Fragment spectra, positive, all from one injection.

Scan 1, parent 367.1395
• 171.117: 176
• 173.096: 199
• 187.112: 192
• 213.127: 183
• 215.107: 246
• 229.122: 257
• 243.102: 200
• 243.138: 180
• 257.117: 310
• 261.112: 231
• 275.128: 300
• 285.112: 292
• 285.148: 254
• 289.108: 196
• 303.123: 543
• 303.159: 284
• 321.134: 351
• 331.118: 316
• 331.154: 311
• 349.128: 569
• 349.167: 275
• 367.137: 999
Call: C18H23O8+; most likely C18H22O8 as [M+H]+. No structure assigned. Observed at 4.7 min.
Fragment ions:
- 171.117 = C13H15+
- 173.096 = C12H13O+
- 187.112 = C13H15O+
- 213.127 = C15H17O+
- 215.107 = C14H15O2+
- 229.122 = C15H17O2+
- 243.102 = C15H15O3+
- 243.138 = C16H19O2+
- 257.117 = C16H17O3+
- 261.112 = C15H17O4+
- 275.128 = C16H19O4+
- 285.112 = C17H17O4+
- 289.108 = C16H17O5+
- 303.123 = C17H19O5+
- 321.134 = C17H21O6+
- 331.118 = C18H19O6+
- 349.128 = C18H21O7+
- 367.137 = C18H23O8+ precursor

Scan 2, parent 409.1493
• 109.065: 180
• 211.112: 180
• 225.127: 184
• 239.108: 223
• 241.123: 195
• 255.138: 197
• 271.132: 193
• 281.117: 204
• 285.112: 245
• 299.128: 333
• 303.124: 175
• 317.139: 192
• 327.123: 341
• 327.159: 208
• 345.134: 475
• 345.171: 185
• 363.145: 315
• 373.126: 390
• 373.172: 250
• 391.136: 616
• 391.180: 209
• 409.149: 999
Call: Ion formula C20H25O9+; adduct and structure open. Observed at 4.6 min.
Fragment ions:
- 109.065 = C7H9O+
- 211.112 = C15H15O+
- 225.127 = C16H17O+
- 241.123 = C16H17O2+
- 255.138 = C17H19O2+
- 271.132 = C17H19O3+
- 281.117 = C18H17O3+
- 285.112 = C17H17O4+
- 299.128 = C18H19O4+
- 303.124 = C17H19O5+
- 317.139 = C18H21O5+
- 327.123 = C19H19O5+
- 345.134 = C19H21O6+
- 363.145 = C19H23O7+
- 409.149 = C20H25O9+ precursor

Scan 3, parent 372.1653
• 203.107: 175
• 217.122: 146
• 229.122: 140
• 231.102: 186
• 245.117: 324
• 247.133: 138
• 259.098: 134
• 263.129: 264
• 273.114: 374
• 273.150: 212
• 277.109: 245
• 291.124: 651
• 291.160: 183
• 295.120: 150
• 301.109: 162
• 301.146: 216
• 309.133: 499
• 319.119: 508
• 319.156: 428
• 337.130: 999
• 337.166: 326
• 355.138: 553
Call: Ion formula C17H26NO8+; adduct and structure open. A better scan would help confirm this. Observed at 4.6 min.

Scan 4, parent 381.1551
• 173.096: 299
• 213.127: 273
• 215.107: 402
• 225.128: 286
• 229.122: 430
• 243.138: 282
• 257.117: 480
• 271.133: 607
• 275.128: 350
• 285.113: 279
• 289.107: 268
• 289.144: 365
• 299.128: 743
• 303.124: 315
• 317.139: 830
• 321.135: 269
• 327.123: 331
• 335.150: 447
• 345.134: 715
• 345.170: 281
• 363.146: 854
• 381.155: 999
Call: C19H25O8+; most likely C19H24O8 as [M+H]+. No structure assigned. Observed at 4.7 min.
Fragment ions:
- 173.096 = C12H13O+
- 213.127 = C15H17O+
- 215.107 = C14H15O2+
- 225.128 = C16H17O+
- 229.122 = C15H17O2+
- 243.138 = C16H19O2+
- 257.117 = C16H17O3+
- 271.133 = C17H19O3+
- 275.128 = C16H19O4+
- 285.113 = C17H17O4+
- 289.107 = C16H17O5+
- 289.144 = C17H21O4+
- 299.128 = C18H19O4+
- 303.124 = C17H19O5+
- 317.139 = C18H21O5+
- 327.123 = C19H19O5+
- 345.134 = C19H21O6+
- 381.155 = C19H25O8+ precursor

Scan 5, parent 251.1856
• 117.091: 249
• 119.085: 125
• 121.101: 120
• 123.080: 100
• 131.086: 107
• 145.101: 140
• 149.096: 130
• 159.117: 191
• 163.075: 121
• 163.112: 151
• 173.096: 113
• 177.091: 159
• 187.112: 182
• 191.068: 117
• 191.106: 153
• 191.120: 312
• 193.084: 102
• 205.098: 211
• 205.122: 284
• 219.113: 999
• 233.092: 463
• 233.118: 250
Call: Ion formula C12H27O5+; adduct and structure open. A better scan would help confirm this. Much of the strong signal is not assigned to this ion. Observed at 4.7 min.

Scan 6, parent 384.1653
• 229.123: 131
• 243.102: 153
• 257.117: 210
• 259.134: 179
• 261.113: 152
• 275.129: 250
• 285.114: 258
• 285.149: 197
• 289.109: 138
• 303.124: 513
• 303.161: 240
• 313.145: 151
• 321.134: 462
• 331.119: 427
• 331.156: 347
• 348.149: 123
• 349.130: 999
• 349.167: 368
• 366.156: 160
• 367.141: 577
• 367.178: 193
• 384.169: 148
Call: C18H26NO8+; most likely C18H22O8 as [M+NH4]+. No structure assigned. Observed at 4.6 min.

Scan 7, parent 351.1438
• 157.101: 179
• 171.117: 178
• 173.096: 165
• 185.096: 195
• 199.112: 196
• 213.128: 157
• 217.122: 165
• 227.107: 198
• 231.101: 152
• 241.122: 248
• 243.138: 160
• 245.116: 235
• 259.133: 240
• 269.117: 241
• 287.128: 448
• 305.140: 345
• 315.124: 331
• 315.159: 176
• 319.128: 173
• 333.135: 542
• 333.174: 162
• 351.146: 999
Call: C18H23O7+; most likely C18H22O7 as [M+H]+. No structure assigned. Observed at 4.6 min.
Fragment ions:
- 157.101 = C12H13+
- 171.117 = C13H15+
- 173.096 = C12H13O+
- 185.096 = C13H13O+
- 199.112 = C14H15O+
- 213.128 = C15H17O+
- 217.122 = C14H17O2+
- 227.107 = C15H15O2+
- 231.101 = C14H15O3+
- 241.122 = C16H17O2+
- 243.138 = C16H19O2+
- 259.133 = C16H19O3+
- 269.117 = C17H17O3+
- 287.128 = C17H19O4+
- 315.124 = C18H19O5+
- 351.146 = C18H23O7+ precursor

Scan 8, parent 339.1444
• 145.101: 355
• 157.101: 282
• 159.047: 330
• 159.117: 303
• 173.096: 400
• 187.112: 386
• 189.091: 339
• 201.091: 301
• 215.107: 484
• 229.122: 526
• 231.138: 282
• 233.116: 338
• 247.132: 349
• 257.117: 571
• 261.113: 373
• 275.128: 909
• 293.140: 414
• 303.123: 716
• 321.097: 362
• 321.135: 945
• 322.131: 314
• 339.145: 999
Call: C17H23O7+; most likely C17H22O7 as [M+H]+. No structure assigned. Observed at 4.6 min.
Fragment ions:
- 145.101 = C11H13+
- 157.101 = C12H13+
- 159.117 = C12H15+
- 173.096 = C12H13O+
- 187.112 = C13H15O+
- 189.091 = C12H13O2+
- 201.091 = C13H13O2+
- 215.107 = C14H15O2+
- 229.122 = C15H17O2+
- 231.138 = C15H19O2+
- 233.116 = C14H17O3+
- 247.132 = C15H19O3+
- 257.117 = C16H17O3+
- 261.113 = C15H17O4+
- 275.128 = C16H19O4+
- 303.123 = C17H19O5+
- 339.145 = C17H23O7+ precursor

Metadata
Source given for the study: environmental samples
Mass spectrometer: Q Exactive
Preparation in this study: Seawater filtered (0.2 um Sterivex), acidified to pH 2, extracted on PPL cartridges, eluted with methanol; analysed by UHPLC-Q Exactive orbitrap LC-MS/MS.
Extract: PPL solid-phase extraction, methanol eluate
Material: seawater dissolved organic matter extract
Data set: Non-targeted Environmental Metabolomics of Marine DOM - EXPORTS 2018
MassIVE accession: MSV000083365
